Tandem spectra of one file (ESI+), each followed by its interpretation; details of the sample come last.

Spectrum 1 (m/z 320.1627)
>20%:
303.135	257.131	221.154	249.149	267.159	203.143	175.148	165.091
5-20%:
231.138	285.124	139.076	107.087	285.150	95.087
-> The ion is C15H27ClNO4+. (p = 0.99). Eluted at 9.2 min.
Annotated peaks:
- 139.076 = C8H11O2+
- 165.091 = C10H13O2+
- 175.148 = C13H19+
- 203.143 = C14H19O+
- 221.154 = C14H21O2+ loss of CH6ClNO2
- 257.131 = C14H22ClO2+ loss of CH5NO2

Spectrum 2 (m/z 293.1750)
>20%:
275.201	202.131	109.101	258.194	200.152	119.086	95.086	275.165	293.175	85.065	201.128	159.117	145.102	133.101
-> The ion is C17H25O4+. (p = 0.94). Eluted at 9.2 min.
Annotated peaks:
- 85.065 = C5H9O+
- 95.086 = C7H11+
- 109.101 = C8H13+
- 119.086 = C9H11+
- 145.102 = C11H13+
- 159.117 = C12H15+
- 201.128 = C14H17O+ loss of C3H8O3
- 275.165 = C17H23O3+ loss of H2O
- 293.175 = C17H25O4+ (precursor)

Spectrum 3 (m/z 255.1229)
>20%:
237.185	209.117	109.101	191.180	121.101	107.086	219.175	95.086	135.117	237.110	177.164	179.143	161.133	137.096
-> C13H19O5+; most likely C13H18O5 as [M+H]+. No structure assigned. (p = 0.94). Eluted at 9.2 min.
Annotated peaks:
- 95.086 = C7H11+
- 107.086 = C8H11+
- 109.101 = C8H13+
- 135.117 = C10H15+
- 137.096 = C9H13O+
- 209.117 = C12H17O3+ loss of CH2O2

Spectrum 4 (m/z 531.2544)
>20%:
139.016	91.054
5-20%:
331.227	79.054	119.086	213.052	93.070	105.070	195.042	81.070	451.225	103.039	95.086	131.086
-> By mass alone: 131.086 C10H11+, 119.086 C9H11+, 105.070 C8H9+, 103.039 C4H7O3+, 95.086 C7H11+, 93.070 C7H9+, 91.054 C7H7+, 81.070 C6H9+, 79.054 C6H7+. Possible markers: 91.054 (benzyl or tropylium). Ranked ion formulas (unconfirmed): C26H44O7PS+, score 0.10. Eluted at 9.2 min.

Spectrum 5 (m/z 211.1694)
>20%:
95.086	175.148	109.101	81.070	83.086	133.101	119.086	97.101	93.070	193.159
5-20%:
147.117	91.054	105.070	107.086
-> Probably FA 13:1;O, C13H24O3, as [M+H-H2O]+. (p = 0.73). Eluted at 9.2 min.
Annotated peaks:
- 81.070 = C6H9+
- 83.086 = C6H11+
- 91.054 = C7H7+
- 93.070 = C7H9+
- 95.086 = C7H11+
- 97.101 = C7H13+
- 105.070 = C8H9+
- 107.086 = C8H11+
- 109.101 = C8H13+
- 147.117 = C11H15+ loss of C2H8O2
- 175.148 = C13H19+ loss of 2 H2O
- 193.159 = C13H21O+ loss of H2O

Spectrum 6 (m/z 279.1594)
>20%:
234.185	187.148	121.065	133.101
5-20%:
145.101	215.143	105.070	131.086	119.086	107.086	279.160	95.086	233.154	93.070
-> C16H23O4+; most likely C16H22O4 as [M+H]+. No structure assigned. (p = 0.96). Eluted at 9.2 min.
Annotated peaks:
- 93.070 = C7H9+
- 95.086 = C7H11+
- 105.070 = C8H9+
- 107.086 = C8H11+
- 119.086 = C9H11+
- 121.065 = C8H9O+
- 131.086 = C10H11+
- 145.101 = C11H13+
- 187.148 = C14H19+ loss of C2H4O4
- 215.143 = C15H19O+ loss of CH2O2 + H2O
- 233.154 = C15H21O2+ loss of CH2O2
- 279.160 = C16H23O4+ (precursor)

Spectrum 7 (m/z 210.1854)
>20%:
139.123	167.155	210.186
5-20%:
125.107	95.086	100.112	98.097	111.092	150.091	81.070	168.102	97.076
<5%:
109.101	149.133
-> Ion formula probably C13H24NO+. Much of the strong signal is not assigned to this ion. Eluted at 9.2 min.

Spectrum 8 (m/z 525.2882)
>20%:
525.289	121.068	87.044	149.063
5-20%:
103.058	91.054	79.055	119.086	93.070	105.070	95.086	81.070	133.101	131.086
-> Ranked ion formulas (unconfirmed): C28H45O7S+, score 0.85. If right, neutral C28H44O7S, [M+H]+. If C28H45O7S+: peaks explained: 149.063 C6H13O2S+, 131.086 C10H11+, 121.068 C5H13OS+, 119.086 C9H11+, 105.070 C8H9+, 103.058 C5H11S+, 95.086 C7H11+, 93.070 C7H9+, 91.054 C7H7+, 87.044 C4H7O2+, 81.070 C6H9+, 79.055 C6H7+. Eluted at 9.3 min.

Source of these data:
Source given for the study: Ocean Environmental Samples
Mass spectrometer: Q Exactive
Method: Q Exactive
Dataset: 220420 CCEP2107Colimitation EnvMetabOrbi
Repository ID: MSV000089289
